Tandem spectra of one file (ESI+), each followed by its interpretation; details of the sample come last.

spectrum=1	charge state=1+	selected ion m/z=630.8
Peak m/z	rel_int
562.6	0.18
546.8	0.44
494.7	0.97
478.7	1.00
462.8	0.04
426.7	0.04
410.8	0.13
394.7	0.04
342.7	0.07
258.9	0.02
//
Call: Reads as inorganic or metal-containing ion. tR 10.7 min. Energy setting: 35.

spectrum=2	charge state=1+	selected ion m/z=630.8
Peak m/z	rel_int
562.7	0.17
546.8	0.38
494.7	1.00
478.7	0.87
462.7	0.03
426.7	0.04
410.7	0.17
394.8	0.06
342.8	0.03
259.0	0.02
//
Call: Reads as inorganic or metal-containing ion. tR 10.7 min. Energy setting: 35.

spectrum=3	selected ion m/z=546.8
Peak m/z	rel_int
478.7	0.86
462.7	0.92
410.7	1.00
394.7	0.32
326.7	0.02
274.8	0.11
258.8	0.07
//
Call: Reads as inorganic or metal-containing ion. tR 10.7 min. Energy setting: 35.

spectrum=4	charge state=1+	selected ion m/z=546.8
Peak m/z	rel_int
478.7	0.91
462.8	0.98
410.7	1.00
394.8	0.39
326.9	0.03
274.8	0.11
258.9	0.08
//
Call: Reads as inorganic or metal-containing ion. tR 10.7 min. Energy setting: 35.

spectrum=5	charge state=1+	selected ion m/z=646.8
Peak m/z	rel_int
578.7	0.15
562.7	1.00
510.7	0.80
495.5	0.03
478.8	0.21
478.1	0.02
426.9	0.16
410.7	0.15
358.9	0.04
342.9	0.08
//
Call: Reads as inorganic or metal-containing ion. tR 10.7 min. Energy setting: 35.

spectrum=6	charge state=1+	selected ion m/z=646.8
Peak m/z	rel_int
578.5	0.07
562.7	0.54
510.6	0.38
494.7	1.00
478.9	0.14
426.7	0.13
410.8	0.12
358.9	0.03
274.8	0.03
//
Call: Reads as inorganic or metal-containing ion. tR 10.8 min. Energy setting: 35.

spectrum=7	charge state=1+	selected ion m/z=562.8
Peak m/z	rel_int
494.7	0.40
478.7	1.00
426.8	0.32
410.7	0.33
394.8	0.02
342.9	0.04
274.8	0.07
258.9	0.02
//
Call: Reads as inorganic or metal-containing ion. tR 10.8 min. Energy setting: 35.

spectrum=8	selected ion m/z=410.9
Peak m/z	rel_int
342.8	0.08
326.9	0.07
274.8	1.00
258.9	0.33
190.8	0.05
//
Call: Reads as inorganic or metal-containing ion. tR 10.8 min. Energy setting: 35.

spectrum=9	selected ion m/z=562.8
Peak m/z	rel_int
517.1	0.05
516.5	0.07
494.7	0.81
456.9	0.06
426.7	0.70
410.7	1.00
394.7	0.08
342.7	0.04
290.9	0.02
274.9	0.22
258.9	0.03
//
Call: Reads as inorganic or metal-containing ion. The spectrum may be mixed. tR 10.9 min. Energy setting: 35.

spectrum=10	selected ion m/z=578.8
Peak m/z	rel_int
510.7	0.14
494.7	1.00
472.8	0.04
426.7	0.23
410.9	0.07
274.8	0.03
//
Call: Reads as inorganic or metal-containing ion. tR 10.9 min. Energy setting: 35.

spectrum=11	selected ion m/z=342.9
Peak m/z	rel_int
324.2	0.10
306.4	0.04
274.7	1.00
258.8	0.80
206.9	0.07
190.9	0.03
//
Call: Reads as inorganic or metal-containing ion. tR 10.9 min. Energy setting: 35.

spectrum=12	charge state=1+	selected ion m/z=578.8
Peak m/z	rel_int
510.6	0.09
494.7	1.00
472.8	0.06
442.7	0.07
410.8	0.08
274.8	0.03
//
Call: Reads as inorganic or metal-containing ion. tR 10.9 min. Energy setting: 35.

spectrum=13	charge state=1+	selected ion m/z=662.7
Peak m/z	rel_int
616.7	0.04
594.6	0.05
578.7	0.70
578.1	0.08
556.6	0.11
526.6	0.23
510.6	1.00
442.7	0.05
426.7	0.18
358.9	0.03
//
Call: Reads as inorganic or metal-containing ion. tR 10.9 min. Energy setting: 35.

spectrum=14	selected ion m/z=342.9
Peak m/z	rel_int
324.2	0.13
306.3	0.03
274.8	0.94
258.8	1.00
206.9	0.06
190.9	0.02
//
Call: Reads as inorganic or metal-containing ion. tR 10.9 min. Energy setting: 35.

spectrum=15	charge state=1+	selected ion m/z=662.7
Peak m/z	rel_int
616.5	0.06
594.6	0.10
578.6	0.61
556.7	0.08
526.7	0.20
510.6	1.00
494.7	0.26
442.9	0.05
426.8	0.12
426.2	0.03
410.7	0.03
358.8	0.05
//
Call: Reads as inorganic or metal-containing ion. tR 11.0 min. Energy setting: 35.

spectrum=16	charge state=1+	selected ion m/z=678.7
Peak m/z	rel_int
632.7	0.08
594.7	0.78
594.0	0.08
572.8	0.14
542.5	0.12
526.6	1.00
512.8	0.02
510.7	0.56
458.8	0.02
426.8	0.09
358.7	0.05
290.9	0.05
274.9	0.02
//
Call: Reads as inorganic or metal-containing ion. tR 11.0 min. Energy setting: 35.

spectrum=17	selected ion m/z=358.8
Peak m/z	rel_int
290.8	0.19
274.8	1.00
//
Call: Reads as inorganic or metal-containing ion. tR 11.0 min. Energy setting: 35.

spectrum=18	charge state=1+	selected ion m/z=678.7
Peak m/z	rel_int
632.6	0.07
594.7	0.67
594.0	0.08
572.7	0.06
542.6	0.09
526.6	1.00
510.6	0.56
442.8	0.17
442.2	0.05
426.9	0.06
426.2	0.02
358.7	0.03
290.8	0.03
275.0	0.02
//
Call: Reads as inorganic or metal-containing ion. tR 11.0 min. Energy setting: 35.

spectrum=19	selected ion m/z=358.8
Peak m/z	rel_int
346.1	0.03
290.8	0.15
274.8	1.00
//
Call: Reads as inorganic or metal-containing ion. tR 11.1 min. Energy setting: 35.

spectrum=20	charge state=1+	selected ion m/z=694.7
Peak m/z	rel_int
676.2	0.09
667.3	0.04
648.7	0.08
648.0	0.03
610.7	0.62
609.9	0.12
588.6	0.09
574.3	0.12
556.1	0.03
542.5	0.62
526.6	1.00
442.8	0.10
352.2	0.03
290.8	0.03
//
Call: Reads as inorganic or metal-containing ion. tR 11.1 min. Energy setting: 35.

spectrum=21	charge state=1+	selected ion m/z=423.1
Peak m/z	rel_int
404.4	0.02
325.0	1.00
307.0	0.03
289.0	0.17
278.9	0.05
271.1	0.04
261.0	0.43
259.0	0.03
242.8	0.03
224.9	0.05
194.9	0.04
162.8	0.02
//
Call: Reads as inorganic or metal-containing ion. tR 12.0 min. Energy setting: 35.

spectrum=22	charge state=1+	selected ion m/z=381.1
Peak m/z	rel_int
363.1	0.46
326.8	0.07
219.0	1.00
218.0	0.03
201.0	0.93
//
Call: Reads as inorganic or metal-containing ion. A better scan would help confirm this. tR 12.1 min. Energy setting: 35.

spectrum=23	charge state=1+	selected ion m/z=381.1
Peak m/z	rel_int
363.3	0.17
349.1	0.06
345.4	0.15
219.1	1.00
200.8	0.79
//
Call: Reads as inorganic or metal-containing ion. A better scan would help confirm this. tR 12.1 min. Energy setting: 35.

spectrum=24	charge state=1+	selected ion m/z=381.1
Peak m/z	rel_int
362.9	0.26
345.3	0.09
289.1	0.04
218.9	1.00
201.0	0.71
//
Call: Reads as inorganic or metal-containing ion. tR 12.2 min. Energy setting: 35.

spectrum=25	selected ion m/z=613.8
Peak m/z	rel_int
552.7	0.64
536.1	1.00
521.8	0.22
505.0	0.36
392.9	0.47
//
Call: Reads as inorganic or metal-containing ion. The spectrum may be mixed. tR 21.5 min. Energy setting: 35.

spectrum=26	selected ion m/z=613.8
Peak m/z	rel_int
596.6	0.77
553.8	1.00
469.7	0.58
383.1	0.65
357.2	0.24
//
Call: Reads as inorganic or metal-containing ion. tR 21.9 min. Energy setting: 35.

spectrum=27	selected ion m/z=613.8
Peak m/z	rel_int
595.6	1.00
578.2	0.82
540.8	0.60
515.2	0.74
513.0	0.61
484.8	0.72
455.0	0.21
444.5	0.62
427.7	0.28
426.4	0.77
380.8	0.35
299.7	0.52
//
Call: Reads as inorganic or metal-containing ion. The spectrum may be mixed. tR 57.1 min. Energy setting: 35.

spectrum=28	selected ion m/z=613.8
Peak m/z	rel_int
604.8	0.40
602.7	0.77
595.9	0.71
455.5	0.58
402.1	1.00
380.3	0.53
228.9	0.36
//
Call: Reads as inorganic or metal-containing ion. The spectrum may be mixed. tR 57.7 min. Energy setting: 35.

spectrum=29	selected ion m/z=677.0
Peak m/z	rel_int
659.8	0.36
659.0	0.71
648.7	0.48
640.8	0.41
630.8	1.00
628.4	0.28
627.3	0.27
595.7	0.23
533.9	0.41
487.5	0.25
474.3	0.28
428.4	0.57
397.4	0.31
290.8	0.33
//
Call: Reads as inorganic or metal-containing ion. tR 58.1 min. Energy setting: 35.

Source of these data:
Listed for the study as a whole: food metagenome, blank sample
Instrument: LTQ-FT (Thermo Fisher Scientific)
Sample metadata: food: Lactic acid bacteria beverages; organism: food metagenome
Title: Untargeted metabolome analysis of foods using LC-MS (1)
